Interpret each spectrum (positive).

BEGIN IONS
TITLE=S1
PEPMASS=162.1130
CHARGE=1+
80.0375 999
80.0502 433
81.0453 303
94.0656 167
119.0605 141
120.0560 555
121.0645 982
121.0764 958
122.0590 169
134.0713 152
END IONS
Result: Composition C7H16NO3+; not identified further. This scan alone may not settle the call. Much of the strong signal is not assigned to this ion. It comes off at 11.1 min.

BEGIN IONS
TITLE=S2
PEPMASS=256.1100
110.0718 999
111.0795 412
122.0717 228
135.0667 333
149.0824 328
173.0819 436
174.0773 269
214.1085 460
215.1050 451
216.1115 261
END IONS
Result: Likely magnesium adduct ion: MgC18H16+. (p = 0.51). It comes off at 11.1 min.

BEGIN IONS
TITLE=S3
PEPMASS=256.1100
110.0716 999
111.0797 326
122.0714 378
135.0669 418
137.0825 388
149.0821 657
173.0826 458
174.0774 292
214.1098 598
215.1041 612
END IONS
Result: No formula scored well. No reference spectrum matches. It comes off at 11.1 min.

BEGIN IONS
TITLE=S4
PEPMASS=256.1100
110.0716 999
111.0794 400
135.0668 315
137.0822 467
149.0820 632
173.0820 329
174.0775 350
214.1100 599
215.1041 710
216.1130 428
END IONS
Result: No formula scored well. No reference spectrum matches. It comes off at 11.2 min.

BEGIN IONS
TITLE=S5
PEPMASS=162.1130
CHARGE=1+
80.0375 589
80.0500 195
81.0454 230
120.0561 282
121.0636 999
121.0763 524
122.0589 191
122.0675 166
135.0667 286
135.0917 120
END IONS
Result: Composition C7H16NO3+; not identified further. This scan alone may not settle the call. Much of the strong signal is not assigned to this ion. It comes off at 11.1 min.

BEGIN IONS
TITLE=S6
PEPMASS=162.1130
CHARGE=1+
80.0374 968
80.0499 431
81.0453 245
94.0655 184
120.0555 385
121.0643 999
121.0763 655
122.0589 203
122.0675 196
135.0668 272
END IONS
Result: Composition C7H16NO3+; not identified further. This scan alone may not settle the call. Much of the strong signal is not assigned to this ion. It comes off at 11.2 min.

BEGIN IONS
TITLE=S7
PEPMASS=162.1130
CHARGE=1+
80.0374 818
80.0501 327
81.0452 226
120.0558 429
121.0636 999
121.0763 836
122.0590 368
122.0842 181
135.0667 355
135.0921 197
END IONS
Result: Composition C7H16NO3+; not identified further. This scan alone may not settle the call. Much of the strong signal is not assigned to this ion. It comes off at 11.1 min.

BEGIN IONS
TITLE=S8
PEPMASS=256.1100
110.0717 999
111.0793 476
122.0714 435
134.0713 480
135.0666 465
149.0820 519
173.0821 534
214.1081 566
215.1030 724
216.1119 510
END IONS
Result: Likely magnesium adduct ion: MgC18H16+. (p = 0.51). It comes off at 11.2 min.

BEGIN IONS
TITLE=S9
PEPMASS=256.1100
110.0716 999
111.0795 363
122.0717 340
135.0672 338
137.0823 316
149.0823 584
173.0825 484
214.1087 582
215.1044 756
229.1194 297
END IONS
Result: No formula scored well. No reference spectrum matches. It comes off at 11.1 min.

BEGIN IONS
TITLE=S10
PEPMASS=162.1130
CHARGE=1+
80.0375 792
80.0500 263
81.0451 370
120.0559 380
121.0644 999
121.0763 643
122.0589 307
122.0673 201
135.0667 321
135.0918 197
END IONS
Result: Composition C7H16NO3+; not identified further. This scan alone may not settle the call. Much of the strong signal is not assigned to this ion. It comes off at 11.2 min.

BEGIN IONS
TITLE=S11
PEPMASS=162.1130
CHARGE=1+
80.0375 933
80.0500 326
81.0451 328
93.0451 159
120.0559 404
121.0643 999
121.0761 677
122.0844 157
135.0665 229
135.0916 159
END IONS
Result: Composition C7H16NO3+; not identified further. This scan alone may not settle the call. Much of the strong signal is not assigned to this ion. It comes off at 11.2 min.

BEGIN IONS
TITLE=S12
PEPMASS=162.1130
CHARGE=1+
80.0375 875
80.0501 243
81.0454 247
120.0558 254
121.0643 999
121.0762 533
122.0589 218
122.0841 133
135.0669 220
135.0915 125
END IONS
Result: Composition C7H16NO3+; not identified further. This scan alone may not settle the call. Much of the strong signal is not assigned to this ion. It comes off at 11.2 min.

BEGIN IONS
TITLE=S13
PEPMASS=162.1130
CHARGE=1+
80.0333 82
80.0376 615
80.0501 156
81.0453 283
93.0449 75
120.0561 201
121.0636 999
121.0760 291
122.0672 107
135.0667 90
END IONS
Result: Composition C7H16NO3+; not identified further. This scan alone may not settle the call. Much of the strong signal is not assigned to this ion. It comes off at 11.2 min.

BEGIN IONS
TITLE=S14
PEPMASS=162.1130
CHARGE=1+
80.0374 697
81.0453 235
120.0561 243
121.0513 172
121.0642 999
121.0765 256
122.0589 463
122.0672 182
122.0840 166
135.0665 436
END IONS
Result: Composition C7H16NO3+; not identified further. This scan alone may not settle the call. Much of the strong signal is not assigned to this ion. It comes off at 11.2 min.

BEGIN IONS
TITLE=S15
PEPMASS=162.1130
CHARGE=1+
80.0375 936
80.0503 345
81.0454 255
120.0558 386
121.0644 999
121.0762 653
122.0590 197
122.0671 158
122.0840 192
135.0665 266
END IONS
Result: Composition C7H16NO3+; not identified further. This scan alone may not settle the call. Much of the strong signal is not assigned to this ion. It comes off at 11.2 min.

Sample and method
Source given for the study: chemicals
Acquired on: Q Exactive Plus
Material: carnitine
Dose: 0.1 uM
Setting: Floor surface
Time: 45 min
Dataset: Swabbing Project Massive Documents data
